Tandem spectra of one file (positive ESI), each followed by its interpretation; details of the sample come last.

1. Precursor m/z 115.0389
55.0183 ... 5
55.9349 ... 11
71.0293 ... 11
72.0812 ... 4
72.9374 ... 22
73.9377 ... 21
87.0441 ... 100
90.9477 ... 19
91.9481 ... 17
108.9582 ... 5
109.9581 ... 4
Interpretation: Likely formula C5H6O3 ([M+H]+, ion C5H7O3+). Some main peaks are unassigned, so the spectrum may be mixed. Eluted at 5.8 min.

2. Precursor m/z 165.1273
67.0545 ... 19 (C5H7+)
79.0544 ... 18 (C6H7+)
81.0700 ... 23 (C6H9+)
83.0603 ... 10
91.0543 ... 13 (C7H7+)
95.0493 ... 12 (C6H7O+)
95.0857 ... 11 (C7H11+)
105.0697 ... 13 (C8H9+)
107.0601 ... 29
107.0855 ... 10 (C8H11+)
113.9636 ... 9
119.0855 ... 18 (C9H11+)
121.1014 ... 13 (C9H13+)
123.0441 ... 25
124.0868 ... 10
147.1171 ... 17 (C11H15+)
148.0866 ... 24
165.1270 ... 100 (C11H17O+ (precursor))
Interpretation: Ion formula C11H17O+; adduct and structure open. Eluted at 4.8 min.

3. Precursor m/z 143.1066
55.0184 ... 7 (C3H3O+)
55.0547 ... 100 (C4H7+)
67.0546 ... 8 (C5H7+)
69.0338 ... 8 (C4H5O+)
69.0702 ... 14 (C5H9+)
79.0180 ... 8
79.0544 ... 10 (C6H7+)
81.0700 ... 15 (C6H9+)
83.0493 ... 4
83.0856 ... 62 (C6H11+)
88.0233 ... 3
97.1012 ... 93 (C7H13+)
107.0855 ... 12 (C8H11+)
125.0960 ... 29 (C8H13O+)
143.1066 ... 3 (C8H15O2+ (precursor))
Interpretation: [M+H]+ of C8H14O2; a weak lead is gamma-Octanolactone, CCCCC1CCC(=O)O1 or something close to it. Class: Lactones. Eluted at 5.5 min.
Candidates for C8H14O2 [M+H]+, with the chance of each: gamma-Octanolactone, CCCCC1CCC(=O)O1 (0.30) | CCCC1CCCC(=O)O1 (0.17) | something else (0.53)

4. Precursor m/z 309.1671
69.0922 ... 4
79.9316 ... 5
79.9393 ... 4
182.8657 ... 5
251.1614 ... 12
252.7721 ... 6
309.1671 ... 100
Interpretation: Ion formula C15H26NaO5+; adduct and structure open. This ion alone may not settle the call. Eluted at 5.7 min.

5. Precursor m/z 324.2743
57.0703 ... 22 (C4H9+)
71.0859 ... 26 (C5H11+)
89.0597 ... 100 (C4H9O2+)
104.9221 ... 6
107.0706 ... 10 (C4H11O3+)
133.0861 ... 53 (C6H13O3+)
151.0963 ... 6 (C6H15O4+)
177.1116 ... 10 (C8H17O4+)
186.1055 ... 7
195.1227 ... 73 (C8H19O5+)
227.0586 ... 7
245.0695 ... 12
301.1329 ... 7
307.2476 ... 17 (C16H35O5+)
Interpretation: Tentatively CCCCCCCCOCCOCCOCCOCCO (C16H34O5, [M+NH4]+). Class: Organooxygen compounds. Eluted at 5.4 min.
Candidates for C16H34O5 [M+NH4]+, with the chance of each: CCCCCCCCOCCOCCOCCOCCO (0.63) | something else (0.37)

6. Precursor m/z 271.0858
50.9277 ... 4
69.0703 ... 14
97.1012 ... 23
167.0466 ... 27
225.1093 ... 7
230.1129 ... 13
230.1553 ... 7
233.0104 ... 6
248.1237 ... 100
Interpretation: Fragments with one fitting formula: 97.1012 C7H13+, 69.0703 C5H9+. Eluted at 4.7 min.

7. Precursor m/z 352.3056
57.0703 ... 15 (C4H9+)
58.0737 ... 3
71.0858 ... 22 (C5H11+)
72.0891 ... 10
89.0597 ... 100
90.0630 ... 30
107.0704 ... 7 (C4H11O3+)
133.0859 ... 46
134.0892 ... 18
151.0968 ... 5 (C6H15O4+)
152.1002 ... 4
177.1121 ... 4
178.1149 ... 3
190.8713 ... 3
239.1488 ... 7
240.1522 ... 11
345.1542 ... 3
Interpretation: Ion formula probably C18H42NO5+. This spectrum alone may not be enough to confirm it. Eluted at 5.5 min.
Candidates for C18H38O5 [M+NH4]+, with the chance of each: 2-[2-[2-(2-decoxyethoxy)ethoxy]ethoxy]ethanol, CCCCCCCCCCOCCOCCOCCOCCO (0.17) | 2-[2-[2-(2-decan-2-yloxyethoxy)ethoxy]ethoxy]ethanol, CCCCCCCCC(C)OCCOCCOCCOCCO (0.10) | something else (0.73)

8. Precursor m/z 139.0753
55.0548 ... 29 (C4H7+)
56.9427 ... 17
56.9653 ... 100
67.0546 ... 18 (C5H7+)
71.0495 ... 29 (C4H7O+)
72.9374 ... 46
83.0856 ... 35 (C6H11+)
90.9477 ... 21
91.0541 ... 20 (C7H7+)
93.0699 ... 45 (C7H9+)
95.0492 ... 15 (C6H7O+)
97.0649 ... 30 (C6H9O+)
111.0804 ... 43 (C7H11O+)
113.9637 ... 67
116.9718 ... 15
121.0648 ... 25 (C8H9O+)
131.9742 ... 37
139.0753 ... 26 (C8H11O2+ (precursor))
Interpretation: Ion formula C8H11O2+; adduct and structure open. Eluted at 5.1 min.

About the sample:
Source given for the study: environmental samples
Instrument: Q Exactive
Run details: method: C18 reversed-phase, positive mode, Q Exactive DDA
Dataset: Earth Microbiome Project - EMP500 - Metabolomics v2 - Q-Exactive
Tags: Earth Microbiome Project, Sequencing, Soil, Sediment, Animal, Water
